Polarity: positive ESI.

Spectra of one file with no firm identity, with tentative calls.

MsmsSpectrum(id=1, rtS=185, selectedIonMz=167.0813, peaks=[(43.017,5,"C2H3O+"),(53.039,19,"C4H5+"),(55.018,4,"C3H3O+"),(57.037,4),(65.040,7,"C5H5+"),(67.055,38,"C5H7+"),(68.052,3),(69.043,3),(77.036,12),(79.053,5,"C6H7+ loss of C2H4N2O2"),(80.049,10,"C5H6N+ loss of C3H5NO2"),(81.046,20,"C4H5N2+ loss of C4H6O2"),(81.069,4,"C6H9+ loss of C2H2N2O2"),(83.036,4),(91.054,5,"C7H7+ loss of CH4N2O2"),(93.056,7),(94.064,100,"C6H8N+ loss of C2H3NO2"),(95.046,5),(97.074,3),(104.047,3),(106.040,4),(107.043,7),(107.081,3),(121.073,18),(122.057,85),(125.080,5),(149.071,9,"C8H9N2O+ loss of H2O"),(150.056,36,"C8H8NO2+ loss of NH3")])
Interpretation: C8H11N2O2+; most likely C8H10N2O2 as [M+H]+. No structure assigned.
Ranked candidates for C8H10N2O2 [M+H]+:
5-(hydroxymethyl)-4-methanimidoyl-2-methylpyridin-3-ol, Cc1ncc(CO)c(C=N)c1O: 0.11
Cc1ncc(CN)c(C=O)c1O (in silico): 0.03
none of these: 0.86

MsmsSpectrum(id=2, rtS=190, selectedIonMz=224.2014, peaks=[(45.033,92,"C2H5O+"),(57.066,14),(60.042,7),(67.055,100,"C5H7+"),(69.071,14,"C5H9+"),(77.036,7),(77.039,21,"C6H5+"),(81.068,28,"C6H9+"),(82.062,21),(87.041,14),(89.058,14),(91.052,28,"C7H7+"),(94.066,35,"C6H8N+"),(95.083,14),(108.078,14),(150.027,14),(206.191,14,"C14H24N+ loss of H2O"),(224.200,14,"precursor")])
Interpretation: Best ion formula, uncertain: C14H26NO+.

MsmsSpectrum(id=3, rtS=191, selectedIonMz=253.2170, peaks=[(43.055,14,"C3H7+"),(57.070,100,"C4H9+"),(60.055,5),(67.055,19,"C5H7+"),(69.071,14,"C5H9+"),(74.069,4),(78.034,10),(81.069,19,"C6H9+"),(83.087,14,"C6H11+"),(85.098,5),(95.087,19),(98.984,28),(105.070,14,"C8H9+"),(107.050,10,"C7H7O+"),(109.096,10),(112.088,10),(119.077,5),(121.100,10,"C9H13+"),(123.079,10,"C8H11O+"),(133.104,10),(137.062,5),(137.090,10),(147.084,5),(151.059,10),(159.062,10),(194.048,41),(197.063,10)])
Interpretation: Best ion formula, uncertain: C16H29O2+.
Ranked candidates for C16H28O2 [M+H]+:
tetradeca-9,12-dienyl acetate, CC=CCC=CCCCCCCCCOC(C)=O: 0.19
CC1=CC(C)C(C)(C2OC(C)CC(C)(C)O2)CC1: 0.04
none of these: 0.77
